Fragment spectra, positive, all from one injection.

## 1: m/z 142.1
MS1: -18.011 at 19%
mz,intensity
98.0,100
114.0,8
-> Ion formula probably C6H12N3O+. This scan alone may not settle the call. Elutes at 16.1 min. CE 35.

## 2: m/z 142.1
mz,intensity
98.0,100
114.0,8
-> Ion formula probably C6H12N3O+. This scan alone may not settle the call. Elutes at 16.0 min. CE 35.

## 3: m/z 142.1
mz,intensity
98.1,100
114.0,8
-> Ion formula probably C6H12N3O+. Elutes at 15.4 min. CE 35.

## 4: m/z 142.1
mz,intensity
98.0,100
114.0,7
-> The ion is C6H12N3O+. This scan alone may not settle the call. Elutes at 15.5 min. CE 35.

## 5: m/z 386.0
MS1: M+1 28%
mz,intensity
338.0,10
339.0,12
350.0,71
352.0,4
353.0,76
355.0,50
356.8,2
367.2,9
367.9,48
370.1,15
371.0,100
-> Likely inorganic or metal-containing ion. This scan alone may not settle the call. Elutes at 15.6 min. CE 35.

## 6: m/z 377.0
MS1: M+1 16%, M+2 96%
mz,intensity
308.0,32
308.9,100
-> Likely inorganic or metal-containing ion. This scan alone may not settle the call. Elutes at 15.9 min. CE 35.

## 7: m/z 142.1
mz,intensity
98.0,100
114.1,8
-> Ion formula probably C6H12N3O+. Elutes at 15.5 min. CE 35.

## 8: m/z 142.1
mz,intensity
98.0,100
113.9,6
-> The ion is C6H12N3O+. This scan alone may not settle the call. Elutes at 15.4 min. CE 35.

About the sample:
Acquired on: LTQ-FT (Thermo Fisher Scientific)
Sample metadata: blank injection
Dataset: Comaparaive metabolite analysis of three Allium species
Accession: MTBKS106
